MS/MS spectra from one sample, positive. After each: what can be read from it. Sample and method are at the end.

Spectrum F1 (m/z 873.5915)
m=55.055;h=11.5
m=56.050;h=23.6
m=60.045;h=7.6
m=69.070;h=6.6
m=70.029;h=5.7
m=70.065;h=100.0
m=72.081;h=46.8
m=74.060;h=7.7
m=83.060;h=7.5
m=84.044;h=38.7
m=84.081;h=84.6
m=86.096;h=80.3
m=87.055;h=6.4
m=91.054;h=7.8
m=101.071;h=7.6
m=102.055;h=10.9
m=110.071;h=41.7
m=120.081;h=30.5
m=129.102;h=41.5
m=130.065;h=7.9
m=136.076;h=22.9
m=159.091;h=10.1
By mass alone: 159.091 C10H11N2+, 136.076 C8H10NO+, 130.065 C9H8N+, 129.102 C6H13N2O+, 120.081 C8H10N+, 110.071 C5H8N3+, 102.055 C4H8NO2+, 101.071 C4H9N2O+, 91.054 C7H7+, 87.055 C3H7N2O+, 86.096 C5H12N+, 84.081 C5H10N+, 84.044 C4H6NO+, 83.060 C4H7N2+, 74.060 C3H8NO+, 72.081 C4H10N+, 70.065 C4H8N+, 70.029 C3H4NO+, 69.070 C5H9+, 60.045 C2H6NO+, 56.050 C3H6N+, 55.055 C4H7+. Often a marker: 136.076 (tyrosine immonium), 120.081 (phenylalanine immonium), 110.071 (histidine immonium); isomers are possible. Observed at 299 s.

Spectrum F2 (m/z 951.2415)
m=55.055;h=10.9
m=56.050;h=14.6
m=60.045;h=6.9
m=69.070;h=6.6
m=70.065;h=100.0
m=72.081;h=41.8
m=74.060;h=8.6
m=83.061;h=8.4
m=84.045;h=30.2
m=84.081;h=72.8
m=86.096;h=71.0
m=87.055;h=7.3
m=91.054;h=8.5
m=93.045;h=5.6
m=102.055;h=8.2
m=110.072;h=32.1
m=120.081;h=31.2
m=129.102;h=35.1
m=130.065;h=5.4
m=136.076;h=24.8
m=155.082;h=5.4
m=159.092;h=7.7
By mass alone: 159.092 C10H11N2+, 155.082 C7H11N2O2+, 136.076 C8H10NO+, 130.065 C9H8N+, 129.102 C6H13N2O+, 120.081 C8H10N+, 102.055 C4H8NO2+, 93.045 C5H5N2+, 91.054 C7H7+, 87.055 C3H7N2O+, 86.096 C5H12N+, 84.081 C5H10N+, 84.045 C4H6NO+, 83.061 C4H7N2+, 74.060 C3H8NO+, 72.081 C4H10N+, 70.065 C4H8N+, 69.070 C5H9+, 60.045 C2H6NO+, 56.050 C3H6N+, 55.055 C4H7+. Often a marker: 136.076 (tyrosine immonium), 120.081 (phenylalanine immonium), 86.096 (leucine or isoleucine immonium); isomers are possible. Observed at 301 s.

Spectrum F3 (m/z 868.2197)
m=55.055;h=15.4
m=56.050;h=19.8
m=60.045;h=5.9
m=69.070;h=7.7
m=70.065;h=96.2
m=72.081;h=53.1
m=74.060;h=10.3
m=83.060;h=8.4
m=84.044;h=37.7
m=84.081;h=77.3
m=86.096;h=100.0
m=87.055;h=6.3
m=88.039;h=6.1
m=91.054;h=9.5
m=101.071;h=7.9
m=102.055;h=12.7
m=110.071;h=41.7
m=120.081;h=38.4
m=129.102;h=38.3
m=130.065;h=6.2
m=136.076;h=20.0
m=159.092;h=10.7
By mass alone: 159.092 C10H11N2+, 136.076 C8H10NO+, 130.065 C9H8N+, 129.102 C6H13N2O+, 120.081 C8H10N+, 102.055 C4H8NO2+, 101.071 C4H9N2O+, 91.054 C7H7+, 88.039 C3H6NO2+, 87.055 C3H7N2O+, 86.096 C5H12N+, 84.081 C5H10N+, 84.044 C4H6NO+, 83.060 C4H7N2+, 74.060 C3H8NO+, 72.081 C4H10N+, 70.065 C4H8N+, 69.070 C5H9+, 60.045 C2H6NO+, 56.050 C3H6N+, 55.055 C4H7+. Often a marker: 136.076 (tyrosine immonium), 120.081 (phenylalanine immonium), 86.096 (leucine or isoleucine immonium); isomers are possible. Observed at 302 s.

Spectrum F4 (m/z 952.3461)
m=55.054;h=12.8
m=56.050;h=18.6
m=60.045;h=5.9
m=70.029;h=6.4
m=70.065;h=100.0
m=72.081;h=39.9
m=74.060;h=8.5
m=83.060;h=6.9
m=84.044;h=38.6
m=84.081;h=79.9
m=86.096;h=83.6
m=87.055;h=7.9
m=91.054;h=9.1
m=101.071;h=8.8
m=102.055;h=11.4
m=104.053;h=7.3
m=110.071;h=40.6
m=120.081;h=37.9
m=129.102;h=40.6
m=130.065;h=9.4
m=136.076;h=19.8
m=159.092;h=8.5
By mass alone: 159.092 C10H11N2+, 136.076 C8H10NO+, 130.065 C9H8N+, 129.102 C6H13N2O+, 120.081 C8H10N+, 110.071 C5H8N3+, 102.055 C4H8NO2+, 101.071 C4H9N2O+, 91.054 C7H7+, 87.055 C3H7N2O+, 86.096 C5H12N+, 84.081 C5H10N+, 84.044 C4H6NO+, 83.060 C4H7N2+, 74.060 C3H8NO+, 72.081 C4H10N+, 70.065 C4H8N+, 70.029 C3H4NO+, 60.045 C2H6NO+, 56.050 C3H6N+, 55.054 C4H7+. Often a marker: 136.076 (tyrosine immonium), 120.081 (phenylalanine immonium), 110.071 (histidine immonium); isomers are possible. Observed at 304 s.

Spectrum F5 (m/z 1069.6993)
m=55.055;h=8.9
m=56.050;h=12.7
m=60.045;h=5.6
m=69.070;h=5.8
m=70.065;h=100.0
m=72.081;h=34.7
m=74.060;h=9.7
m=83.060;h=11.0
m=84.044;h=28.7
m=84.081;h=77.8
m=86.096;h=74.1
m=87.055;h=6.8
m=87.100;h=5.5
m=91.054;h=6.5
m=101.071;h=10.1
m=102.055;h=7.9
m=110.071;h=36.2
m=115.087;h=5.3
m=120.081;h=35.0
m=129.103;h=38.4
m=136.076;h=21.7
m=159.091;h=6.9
By mass alone: 159.091 C10H11N2+, 136.076 C8H10NO+, 129.103 C6H13N2O+, 120.081 C8H10N+, 115.087 C5H11N2O+, 102.055 C4H8NO2+, 101.071 C4H9N2O+, 91.054 C7H7+, 87.055 C3H7N2O+, 86.096 C5H12N+, 84.081 C5H10N+, 84.044 C4H6NO+, 83.060 C4H7N2+, 74.060 C3H8NO+, 72.081 C4H10N+, 70.065 C4H8N+, 69.070 C5H9+, 60.045 C2H6NO+, 56.050 C3H6N+, 55.055 C4H7+. Often a marker: 136.076 (tyrosine immonium), 120.081 (phenylalanine immonium), 86.096 (leucine or isoleucine immonium); isomers are possible. Observed at 304 s.

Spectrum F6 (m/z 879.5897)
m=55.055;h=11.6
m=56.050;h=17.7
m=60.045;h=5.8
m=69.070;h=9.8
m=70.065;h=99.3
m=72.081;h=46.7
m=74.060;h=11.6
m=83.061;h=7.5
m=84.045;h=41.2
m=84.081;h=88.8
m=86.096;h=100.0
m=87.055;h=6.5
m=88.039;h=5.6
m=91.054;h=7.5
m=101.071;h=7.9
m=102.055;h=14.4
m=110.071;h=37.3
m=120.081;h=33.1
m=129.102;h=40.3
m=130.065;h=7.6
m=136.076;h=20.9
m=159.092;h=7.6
By mass alone: 159.092 C10H11N2+, 136.076 C8H10NO+, 130.065 C9H8N+, 129.102 C6H13N2O+, 120.081 C8H10N+, 102.055 C4H8NO2+, 101.071 C4H9N2O+, 91.054 C7H7+, 88.039 C3H6NO2+, 87.055 C3H7N2O+, 86.096 C5H12N+, 84.081 C5H10N+, 84.045 C4H6NO+, 83.061 C4H7N2+, 74.060 C3H8NO+, 72.081 C4H10N+, 70.065 C4H8N+, 69.070 C5H9+, 60.045 C2H6NO+, 56.050 C3H6N+, 55.055 C4H7+. Often a marker: 136.076 (tyrosine immonium), 120.081 (phenylalanine immonium), 86.096 (leucine or isoleucine immonium); isomers are possible. Observed at 305 s.

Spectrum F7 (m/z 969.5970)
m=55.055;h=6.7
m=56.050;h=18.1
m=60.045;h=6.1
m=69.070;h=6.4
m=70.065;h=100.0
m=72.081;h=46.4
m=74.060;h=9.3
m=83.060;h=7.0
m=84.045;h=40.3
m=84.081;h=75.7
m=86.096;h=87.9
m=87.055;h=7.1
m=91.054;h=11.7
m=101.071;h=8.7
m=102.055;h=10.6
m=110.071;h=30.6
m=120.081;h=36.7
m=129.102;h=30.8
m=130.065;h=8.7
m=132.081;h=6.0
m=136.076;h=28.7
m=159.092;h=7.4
By mass alone: 159.092 C10H11N2+, 136.076 C8H10NO+, 132.081 C9H10N+, 130.065 C9H8N+, 129.102 C6H13N2O+, 120.081 C8H10N+, 102.055 C4H8NO2+, 101.071 C4H9N2O+, 91.054 C7H7+, 87.055 C3H7N2O+, 86.096 C5H12N+, 84.081 C5H10N+, 84.045 C4H6NO+, 83.060 C4H7N2+, 74.060 C3H8NO+, 72.081 C4H10N+, 70.065 C4H8N+, 69.070 C5H9+, 60.045 C2H6NO+, 56.050 C3H6N+, 55.055 C4H7+. Often a marker: 136.076 (tyrosine immonium), 120.081 (phenylalanine immonium), 86.096 (leucine or isoleucine immonium); isomers are possible. Observed at 308 s.

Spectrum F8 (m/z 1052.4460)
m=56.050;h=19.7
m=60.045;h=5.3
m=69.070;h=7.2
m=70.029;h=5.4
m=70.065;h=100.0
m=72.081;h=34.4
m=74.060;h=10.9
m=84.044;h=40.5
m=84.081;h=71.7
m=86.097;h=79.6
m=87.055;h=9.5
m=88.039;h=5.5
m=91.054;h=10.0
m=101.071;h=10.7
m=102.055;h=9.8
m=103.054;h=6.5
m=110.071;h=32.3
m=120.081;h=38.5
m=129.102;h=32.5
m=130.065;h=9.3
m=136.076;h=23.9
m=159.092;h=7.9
By mass alone: 159.092 C10H11N2+, 136.076 C8H10NO+, 130.065 C9H8N+, 129.102 C6H13N2O+, 120.081 C8H10N+, 103.054 C8H7+, 102.055 C4H8NO2+, 101.071 C4H9N2O+, 91.054 C7H7+, 88.039 C3H6NO2+, 87.055 C3H7N2O+, 86.097 C5H12N+, 84.081 C5H10N+, 84.044 C4H6NO+, 74.060 C3H8NO+, 72.081 C4H10N+, 70.065 C4H8N+, 70.029 C3H4NO+, 69.070 C5H9+, 60.045 C2H6NO+, 56.050 C3H6N+. Often a marker: 136.076 (tyrosine immonium), 120.081 (phenylalanine immonium), 86.097 (leucine or isoleucine immonium); isomers are possible. Observed at 308 s.

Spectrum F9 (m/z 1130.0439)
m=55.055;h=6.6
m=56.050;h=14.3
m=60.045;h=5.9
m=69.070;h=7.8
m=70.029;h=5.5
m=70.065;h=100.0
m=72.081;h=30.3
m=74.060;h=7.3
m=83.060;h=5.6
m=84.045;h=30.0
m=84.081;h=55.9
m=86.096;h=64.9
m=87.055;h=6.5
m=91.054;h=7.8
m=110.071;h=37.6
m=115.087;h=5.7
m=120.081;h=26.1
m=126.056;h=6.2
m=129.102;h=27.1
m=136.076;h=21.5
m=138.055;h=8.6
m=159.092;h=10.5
By mass alone: 159.092 C10H11N2+, 138.055 C7H8NO2+, 136.076 C8H10NO+, 129.102 C6H13N2O+, 126.056 C6H8NO2+, 120.081 C8H10N+, 115.087 C5H11N2O+, 91.054 C7H7+, 87.055 C3H7N2O+, 86.096 C5H12N+, 84.081 C5H10N+, 84.045 C4H6NO+, 83.060 C4H7N2+, 74.060 C3H8NO+, 72.081 C4H10N+, 70.065 C4H8N+, 70.029 C3H4NO+, 69.070 C5H9+, 60.045 C2H6NO+, 56.050 C3H6N+, 55.055 C4H7+. Often a marker: 136.076 (tyrosine immonium), 120.081 (phenylalanine immonium), 86.096 (leucine or isoleucine immonium); isomers are possible. Observed at 309 s.

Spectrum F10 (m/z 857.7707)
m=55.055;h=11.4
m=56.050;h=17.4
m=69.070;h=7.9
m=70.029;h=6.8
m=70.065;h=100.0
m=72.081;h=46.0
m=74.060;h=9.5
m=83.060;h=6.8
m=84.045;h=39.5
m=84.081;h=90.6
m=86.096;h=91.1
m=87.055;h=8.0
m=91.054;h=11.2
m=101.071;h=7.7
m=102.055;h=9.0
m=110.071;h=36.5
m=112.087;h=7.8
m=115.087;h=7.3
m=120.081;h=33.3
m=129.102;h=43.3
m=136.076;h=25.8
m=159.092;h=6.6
By mass alone: 159.092 C10H11N2+, 136.076 C8H10NO+, 129.102 C6H13N2O+, 120.081 C8H10N+, 115.087 C5H11N2O+, 112.087 C5H10N3+, 102.055 C4H8NO2+, 101.071 C4H9N2O+, 91.054 C7H7+, 87.055 C3H7N2O+, 86.096 C5H12N+, 84.081 C5H10N+, 84.045 C4H6NO+, 83.060 C4H7N2+, 74.060 C3H8NO+, 72.081 C4H10N+, 70.065 C4H8N+, 70.029 C3H4NO+, 69.070 C5H9+, 56.050 C3H6N+, 55.055 C4H7+. Often a marker: 136.076 (tyrosine immonium), 120.081 (phenylalanine immonium), 86.096 (leucine or isoleucine immonium); isomers are possible. Observed at 311 s.

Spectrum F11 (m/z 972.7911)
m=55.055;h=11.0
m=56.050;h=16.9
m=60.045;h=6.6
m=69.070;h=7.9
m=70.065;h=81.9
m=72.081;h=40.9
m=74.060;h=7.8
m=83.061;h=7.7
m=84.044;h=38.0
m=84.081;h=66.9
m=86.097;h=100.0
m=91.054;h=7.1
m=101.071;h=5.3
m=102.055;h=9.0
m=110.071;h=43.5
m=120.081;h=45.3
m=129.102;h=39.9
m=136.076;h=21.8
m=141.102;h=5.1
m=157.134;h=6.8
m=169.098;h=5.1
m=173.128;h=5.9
By mass alone: 157.134 C8H17N2O+, 141.102 C7H13N2O+, 136.076 C8H10NO+, 129.102 C6H13N2O+, 120.081 C8H10N+, 102.055 C4H8NO2+, 101.071 C4H9N2O+, 91.054 C7H7+, 86.097 C5H12N+, 84.081 C5H10N+, 84.044 C4H6NO+, 83.061 C4H7N2+, 74.060 C3H8NO+, 72.081 C4H10N+, 70.065 C4H8N+, 69.070 C5H9+, 60.045 C2H6NO+, 56.050 C3H6N+, 55.055 C4H7+. Often a marker: 136.076 (tyrosine immonium), 120.081 (phenylalanine immonium), 86.097 (leucine or isoleucine immonium); isomers are possible. Observed at 317 s.

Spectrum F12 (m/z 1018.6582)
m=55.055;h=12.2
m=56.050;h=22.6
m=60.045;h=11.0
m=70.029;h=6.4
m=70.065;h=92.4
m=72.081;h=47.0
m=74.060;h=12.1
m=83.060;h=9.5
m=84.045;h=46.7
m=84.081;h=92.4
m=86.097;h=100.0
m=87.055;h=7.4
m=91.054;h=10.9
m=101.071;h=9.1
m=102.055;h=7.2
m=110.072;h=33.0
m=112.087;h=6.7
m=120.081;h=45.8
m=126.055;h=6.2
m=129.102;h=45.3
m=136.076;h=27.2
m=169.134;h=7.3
By mass alone: 169.134 C9H17N2O+, 136.076 C8H10NO+, 129.102 C6H13N2O+, 126.055 C6H8NO2+, 120.081 C8H10N+, 112.087 C5H10N3+, 102.055 C4H8NO2+, 101.071 C4H9N2O+, 91.054 C7H7+, 87.055 C3H7N2O+, 86.097 C5H12N+, 84.081 C5H10N+, 84.045 C4H6NO+, 83.060 C4H7N2+, 74.060 C3H8NO+, 72.081 C4H10N+, 70.065 C4H8N+, 70.029 C3H4NO+, 60.045 C2H6NO+, 56.050 C3H6N+, 55.055 C4H7+. Often a marker: 136.076 (tyrosine immonium), 120.081 (phenylalanine immonium), 86.097 (leucine or isoleucine immonium); isomers are possible. Observed at 325 s.

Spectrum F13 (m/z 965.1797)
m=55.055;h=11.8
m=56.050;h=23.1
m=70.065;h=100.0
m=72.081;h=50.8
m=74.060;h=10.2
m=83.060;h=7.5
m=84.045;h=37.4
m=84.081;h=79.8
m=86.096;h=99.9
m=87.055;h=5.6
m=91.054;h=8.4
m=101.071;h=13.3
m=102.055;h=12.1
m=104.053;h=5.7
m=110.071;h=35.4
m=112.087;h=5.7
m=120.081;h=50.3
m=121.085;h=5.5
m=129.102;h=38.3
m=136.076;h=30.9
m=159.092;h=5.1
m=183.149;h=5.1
By mass alone: 159.092 C10H11N2+, 129.102 C6H13N2O+, 120.081 C8H10N+, 112.087 C5H10N3+, 102.055 C4H8NO2+, 101.071 C4H9N2O+, 91.054 C7H7+, 87.055 C3H7N2O+, 86.096 C5H12N+, 84.081 C5H10N+, 84.045 C4H6NO+, 83.060 C4H7N2+, 74.060 C3H8NO+, 72.081 C4H10N+, 70.065 C4H8N+, 56.050 C3H6N+, 55.055 C4H7+. Often a marker: 120.081 (phenylalanine immonium), 86.096 (leucine or isoleucine immonium), 84.081 (lysine or pipecolate immonium); isomers are possible. Observed at 325 s.

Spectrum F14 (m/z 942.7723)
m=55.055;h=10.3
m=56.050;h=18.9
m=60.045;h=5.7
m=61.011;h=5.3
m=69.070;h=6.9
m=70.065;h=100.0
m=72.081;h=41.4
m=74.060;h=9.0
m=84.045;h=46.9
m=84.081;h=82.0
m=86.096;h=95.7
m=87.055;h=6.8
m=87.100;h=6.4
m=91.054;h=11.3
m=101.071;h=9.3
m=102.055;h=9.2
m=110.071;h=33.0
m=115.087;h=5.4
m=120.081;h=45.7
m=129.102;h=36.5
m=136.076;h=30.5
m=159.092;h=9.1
By mass alone: 159.092 C10H11N2+, 136.076 C8H10NO+, 120.081 C8H10N+, 115.087 C5H11N2O+, 110.071 C5H8N3+, 102.055 C4H8NO2+, 101.071 C4H9N2O+, 91.054 C7H7+, 87.055 C3H7N2O+, 86.096 C5H12N+, 84.081 C5H10N+, 84.045 C4H6NO+, 74.060 C3H8NO+, 72.081 C4H10N+, 70.065 C4H8N+, 69.070 C5H9+, 60.045 C2H6NO+, 56.050 C3H6N+, 55.055 C4H7+. Often a marker: 136.076 (tyrosine immonium), 120.081 (phenylalanine immonium), 110.071 (histidine immonium); isomers are possible. Observed at 328 s.

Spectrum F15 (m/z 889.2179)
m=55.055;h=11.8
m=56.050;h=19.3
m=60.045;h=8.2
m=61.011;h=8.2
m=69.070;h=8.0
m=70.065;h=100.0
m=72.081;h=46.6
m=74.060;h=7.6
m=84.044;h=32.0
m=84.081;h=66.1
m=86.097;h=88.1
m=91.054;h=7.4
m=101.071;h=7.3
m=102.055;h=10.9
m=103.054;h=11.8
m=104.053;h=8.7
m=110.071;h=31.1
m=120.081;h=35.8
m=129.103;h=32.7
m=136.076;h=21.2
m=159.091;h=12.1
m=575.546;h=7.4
By mass alone: 159.091 C10H11N2+, 129.103 C6H13N2O+, 120.081 C8H10N+, 110.071 C5H8N3+, 103.054 C8H7+, 102.055 C4H8NO2+, 101.071 C4H9N2O+, 91.054 C7H7+, 86.097 C5H12N+, 84.081 C5H10N+, 84.044 C4H6NO+, 74.060 C3H8NO+, 72.081 C4H10N+, 70.065 C4H8N+, 69.070 C5H9+, 60.045 C2H6NO+, 56.050 C3H6N+, 55.055 C4H7+. Often a marker: 120.081 (phenylalanine immonium), 110.071 (histidine immonium), 86.097 (leucine or isoleucine immonium); isomers are possible. Observed at 335 s.

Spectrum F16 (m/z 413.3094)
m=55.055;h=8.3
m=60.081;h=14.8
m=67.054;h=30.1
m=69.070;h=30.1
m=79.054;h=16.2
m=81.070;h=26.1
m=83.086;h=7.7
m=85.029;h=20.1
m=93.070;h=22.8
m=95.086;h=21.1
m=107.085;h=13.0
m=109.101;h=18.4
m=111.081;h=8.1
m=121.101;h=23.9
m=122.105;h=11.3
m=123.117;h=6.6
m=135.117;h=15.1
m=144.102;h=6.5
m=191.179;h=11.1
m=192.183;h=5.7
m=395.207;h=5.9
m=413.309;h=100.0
By mass alone: 135.117 C10H15+, 123.117 C9H15+, 121.101 C9H13+, 111.081 C7H11O+, 109.101 C8H13+, 107.085 C8H11+, 95.086 C7H11+, 93.070 C7H9+, 85.029 C4H5O2+, 83.086 C6H11+, 81.070 C6H9+, 79.054 C6H7+, 69.070 C5H9+, 67.054 C5H7+, 60.081 C3H10N+, 55.055 C4H7+. Often a marker: 85.029 (the acylcarnitine marker); isomers are possible. Observed at 383 s.

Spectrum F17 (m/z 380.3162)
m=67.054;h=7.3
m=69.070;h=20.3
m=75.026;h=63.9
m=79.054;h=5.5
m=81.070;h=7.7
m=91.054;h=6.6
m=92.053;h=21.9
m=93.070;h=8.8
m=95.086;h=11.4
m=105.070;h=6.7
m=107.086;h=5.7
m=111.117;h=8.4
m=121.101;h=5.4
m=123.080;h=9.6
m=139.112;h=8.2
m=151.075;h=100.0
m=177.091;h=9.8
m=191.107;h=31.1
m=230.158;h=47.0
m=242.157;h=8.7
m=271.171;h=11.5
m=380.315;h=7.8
Best ion formula, uncertain: C23H42NO3+. Another ion of the same compound would help confirm this. Observed at 400 s.
Assigned peaks: m/z 67.054 C5H7+; m/z 69.070 C5H9+; m/z 79.054 C6H7+; m/z 81.070 C6H9+; m/z 91.054 C7H7+; m/z 93.070 C7H9+; m/z 95.086 C7H11+; m/z 105.070 C8H9+; m/z 107.086 C8H11+; m/z 111.117 C8H15+; m/z 121.101 C9H13+; m/z 123.080 C8H11O+; m/z 139.112 C9H15O+; m/z 151.075 C9H11O2+; m/z 177.091 C11H13O2+; m/z 191.107 C12H15O2+; m/z 380.315 precursor

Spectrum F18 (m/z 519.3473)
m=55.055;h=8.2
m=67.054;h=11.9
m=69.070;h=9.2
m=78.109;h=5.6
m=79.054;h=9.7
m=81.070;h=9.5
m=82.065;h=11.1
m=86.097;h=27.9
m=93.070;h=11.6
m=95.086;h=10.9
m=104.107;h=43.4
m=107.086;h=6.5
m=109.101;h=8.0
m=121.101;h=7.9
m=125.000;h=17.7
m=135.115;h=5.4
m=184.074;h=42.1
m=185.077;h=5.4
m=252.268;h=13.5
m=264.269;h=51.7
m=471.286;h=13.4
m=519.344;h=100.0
By mass alone: 121.101 C9H13+, 109.101 C8H13+, 107.086 C8H11+, 104.107 C5H14NO+, 95.086 C7H11+, 93.070 C7H9+, 86.097 C5H12N+, 82.065 C5H8N+, 81.070 C6H9+, 79.054 C6H7+, 69.070 C5H9+, 67.054 C5H7+, 55.055 C4H7+. Often a marker: 104.107 (choline); isomers are possible. Observed at 430 s.

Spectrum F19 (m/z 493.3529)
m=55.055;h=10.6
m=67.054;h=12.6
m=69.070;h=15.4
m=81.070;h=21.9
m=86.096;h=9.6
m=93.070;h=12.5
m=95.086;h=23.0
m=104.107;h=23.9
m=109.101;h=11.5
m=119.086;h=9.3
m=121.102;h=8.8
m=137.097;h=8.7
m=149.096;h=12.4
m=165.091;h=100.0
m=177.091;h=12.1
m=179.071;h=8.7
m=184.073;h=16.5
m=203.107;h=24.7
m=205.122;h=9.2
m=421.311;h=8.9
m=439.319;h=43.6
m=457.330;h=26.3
Ion C29H49O6+, likely [M+H]+ of C29H48O6; structure open. Class: Prenol lipids. Observed at 440 s.
Assigned peaks: m/z 55.055 C4H7+; m/z 67.054 C5H7+; m/z 69.070 C5H9+; m/z 81.070 C6H9+; m/z 93.070 C7H9+; m/z 95.086 C7H11+; m/z 109.101 C8H13+; m/z 119.086 C9H11+; m/z 121.102 C9H13+; m/z 137.097 C9H13O+; m/z 149.096 C10H13O+; m/z 165.091 C10H13O2+; m/z 177.091 C11H13O2+; m/z 179.071 C10H11O3+; m/z 184.073 C9H12O4+•; m/z 203.107 C13H15O2+; m/z 205.122 C13H17O2+; m/z 421.311 C29H41O2+ (H8O4 lost); m/z 439.319 C29H43O3+ (3 H2O lost); m/z 457.330 C29H45O4+ (2 H2O lost)

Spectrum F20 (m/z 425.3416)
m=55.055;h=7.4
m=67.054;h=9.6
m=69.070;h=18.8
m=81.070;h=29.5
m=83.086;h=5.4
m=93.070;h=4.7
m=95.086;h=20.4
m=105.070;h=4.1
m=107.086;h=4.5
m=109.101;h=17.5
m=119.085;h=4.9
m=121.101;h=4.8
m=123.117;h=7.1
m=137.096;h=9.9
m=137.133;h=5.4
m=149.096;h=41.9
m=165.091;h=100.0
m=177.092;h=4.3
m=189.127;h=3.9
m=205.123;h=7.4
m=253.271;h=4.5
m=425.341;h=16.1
[M+H]+ of C29H44O2; a weak lead is alpha-Tocotrienol, CC(C)=CCCC(C)=CCCC(C)=CCCC1(C)CCc2c(C)c(O)c(C)c(C)c2O1 or something close to it. Class: Prenol lipids. Observed at 449 s.
Chance of each structure: alpha-Tocotrienol, CC(C)=CCCC(C)=CCCC(C)=CCCC1(C)CCc2c(C)c(O)c(C)c(C)c2O1 as [M+H]+: 0.25; CC(C)=CCCC(C)=CCCC(C)=CCCC(C)(O)CCc1c(C)c(O)c(C)c(C)c1O as [M+H-H2O]+: 0.08; CC(C)=CCCC(C)=CCCC(C)=CCCC(C)(O)CCc1c(C)c(C)c(O)c(O)c1C as [M+H-H2O]+: 0.07; CC(C)=CCCC(C)=CCCC(C)=CCCC(C)(O)CCc1c(C)c(C)c(C)c(O)c1O as [M+H-H2O]+: 0.05; C=CC(=C(C)CCC=C(C)CCCC(C)C)C1(C)CCc2c(C)c(O)c(C)c(C)c2O1 as [M+H]+: 0.05; none of these: 0.50
Assigned peaks: m/z 55.055 C4H7+; m/z 67.054 C5H7+; m/z 69.070 C5H9+; m/z 81.070 C6H9+; m/z 83.086 C6H11+; m/z 93.070 C7H9+; m/z 95.086 C7H11+; m/z 105.070 C8H9+; m/z 107.086 C8H11+; m/z 109.101 C8H13+; m/z 119.085 C9H11+; m/z 121.101 C9H13+; m/z 123.117 C9H15+; m/z 137.096 C9H13O+; m/z 137.133 C10H17+; m/z 149.096 C10H13O+; m/z 165.091 C10H13O2+; m/z 177.092 C11H13O2+; m/z 205.123 C13H17O2+; m/z 425.341 precursor

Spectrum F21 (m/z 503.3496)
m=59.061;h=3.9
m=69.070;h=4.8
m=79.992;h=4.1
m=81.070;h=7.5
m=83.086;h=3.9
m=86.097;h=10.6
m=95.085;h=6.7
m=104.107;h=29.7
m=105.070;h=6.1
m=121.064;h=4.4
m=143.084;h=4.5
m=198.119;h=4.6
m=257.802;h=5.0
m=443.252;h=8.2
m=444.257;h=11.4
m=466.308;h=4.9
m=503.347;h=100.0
By mass alone: 105.070 C8H9+, 104.107 C5H14NO+, 95.085 C7H11+, 86.097 C5H12N+, 83.086 C6H11+, 81.070 C6H9+, 69.070 C5H9+, 59.061 C2H7N2+. Often a marker: 104.107 (choline), 86.097 (leucine or isoleucine immonium); isomers are possible. Observed at 474 s.

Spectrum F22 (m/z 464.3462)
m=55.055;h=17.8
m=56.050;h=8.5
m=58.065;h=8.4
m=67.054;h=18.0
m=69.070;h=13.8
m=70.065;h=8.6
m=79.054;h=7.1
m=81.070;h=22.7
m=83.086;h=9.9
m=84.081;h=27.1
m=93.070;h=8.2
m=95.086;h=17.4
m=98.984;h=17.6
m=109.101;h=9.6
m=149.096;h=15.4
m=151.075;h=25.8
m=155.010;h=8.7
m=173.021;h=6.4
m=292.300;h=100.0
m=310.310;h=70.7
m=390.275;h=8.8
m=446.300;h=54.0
By mass alone: 149.096 C10H13O+, 109.101 C8H13+, 95.086 C7H11+, 93.070 C7H9+, 84.081 C5H10N+, 83.086 C6H11+, 81.070 C6H9+, 79.054 C6H7+, 70.065 C4H8N+, 69.070 C5H9+, 67.054 C5H7+, 58.065 C3H8N+, 56.050 C3H6N+, 55.055 C4H7+. Often a marker: 84.081 (lysine or pipecolate immonium); isomers are possible. Observed at 477 s.

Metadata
Sample origin: Mus musculus
Acquired on: Q Exactive
Project: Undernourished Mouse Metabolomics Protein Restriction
